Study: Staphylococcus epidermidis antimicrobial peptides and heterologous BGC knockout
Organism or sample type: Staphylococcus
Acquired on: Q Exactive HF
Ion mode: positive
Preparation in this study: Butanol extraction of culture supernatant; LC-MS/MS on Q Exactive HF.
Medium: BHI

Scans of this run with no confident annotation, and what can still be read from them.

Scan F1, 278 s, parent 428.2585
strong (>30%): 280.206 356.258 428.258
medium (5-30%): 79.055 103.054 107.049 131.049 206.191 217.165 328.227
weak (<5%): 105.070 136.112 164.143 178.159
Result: Small ions: 164.143 C11H18N+, 136.112 C9H14N+, 131.049 C9H7O+, 107.049 C7H7O+, 105.070 C8H9+, 103.054 C8H7+, 79.055 C6H7+. No formula scored well. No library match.

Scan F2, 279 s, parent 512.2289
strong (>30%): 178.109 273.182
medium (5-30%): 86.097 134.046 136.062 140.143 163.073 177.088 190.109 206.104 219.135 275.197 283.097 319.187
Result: Small ions: 136.062 C5H6N5+, 134.046 C5H4N5+, 86.097 C5H12N+. No formula scored well. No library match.

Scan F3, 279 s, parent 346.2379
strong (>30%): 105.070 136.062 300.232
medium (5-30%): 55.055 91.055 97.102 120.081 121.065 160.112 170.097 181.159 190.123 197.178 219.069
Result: The ion is C21H32NO3+.
Fragment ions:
  300.232: C20H30NO+
  190.123: C12H16NO+
  181.159: C12H21O+
  170.097: C12H12N+
  160.112: C11H14N+
  121.065: C8H9O+
  120.081: C8H10N+
  105.070: C8H9+
  97.102: C7H13+
  91.055: C7H7+
  55.055: C4H7+

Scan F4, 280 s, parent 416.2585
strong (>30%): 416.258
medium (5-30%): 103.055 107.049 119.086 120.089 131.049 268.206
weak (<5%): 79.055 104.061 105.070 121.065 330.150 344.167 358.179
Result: Best ion formula, uncertain: C28H34NO2+.
Fragment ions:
  416.258: C28H34NO2+ precursor
  330.150: C22H20NO2+
  131.049: C9H7O+
  121.065: C8H9O+
  119.086: C9H11+
  107.049: C7H7O+
  105.070: C8H9+
  103.055: C8H7+
  79.055: C6H7+
Candidates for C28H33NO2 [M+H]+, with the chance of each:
  Metapristone, CC#CC1(O)CCC2C3CCC4=CC(=O)CCC4=C3C(c3ccc(NC)cc3)CC21C (31%)
  none of these (69%)

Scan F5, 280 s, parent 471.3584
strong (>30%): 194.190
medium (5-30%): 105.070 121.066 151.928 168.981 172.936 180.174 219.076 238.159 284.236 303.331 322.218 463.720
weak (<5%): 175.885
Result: Best ion formula, uncertain: C29H47N2O3+.
Fragment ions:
  238.159: C17H20N+
  194.190: C13H24N+
  121.066: C8H9O+
  105.070: C8H9+

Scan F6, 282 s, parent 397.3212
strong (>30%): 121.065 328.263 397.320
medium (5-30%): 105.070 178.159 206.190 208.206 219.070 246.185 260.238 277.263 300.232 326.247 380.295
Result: The ion is C26H41N2O+.

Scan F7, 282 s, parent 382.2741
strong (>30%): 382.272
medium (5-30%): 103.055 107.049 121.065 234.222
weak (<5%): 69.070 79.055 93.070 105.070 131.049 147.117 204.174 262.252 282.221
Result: Tentative formulas, best first: C25H36NO2+ (score 0.73, explains 57%). Top candidate: [M+H]+ of C25H35NO2. If C25H36NO2+: assigned ions: 234.222 C16H28N+, 147.117 C11H15+, 131.049 C9H7O+, 121.065 C8H9O+, 107.049 C7H7O+, 105.070 C8H9+, 103.055 C8H7+, 93.070 C7H9+, 79.055 C6H7+, 69.070 C5H9+. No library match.

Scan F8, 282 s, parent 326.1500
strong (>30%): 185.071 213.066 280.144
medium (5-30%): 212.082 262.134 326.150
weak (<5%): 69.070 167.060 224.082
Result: Ion C18H20N3O3+, likely [M+H]+ of C18H19N3O3; structure open.
Fragment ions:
  326.150: C18H20N3O3+ precursor
  262.134: C17H16N3+
  213.066: C12H9N2O2+
  212.082: C12H10N3O+
  185.071: C11H9N2O+
  69.070: C5H9+
Candidates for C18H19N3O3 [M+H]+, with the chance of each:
  CCC(C)C(NC(=O)c1cc2c(cn1)[nH]c1ccccc12)C(=O)O (5%)
  CC(C)CC(NC(=O)c1nccc2c1[nH]c1ccccc12)C(=O)O (in silico) (4%)
  CC(C)CC(NC(=O)c1cc2c(cn1)[nH]c1ccccc12)C(=O)O (3%)
  none of these (88%)
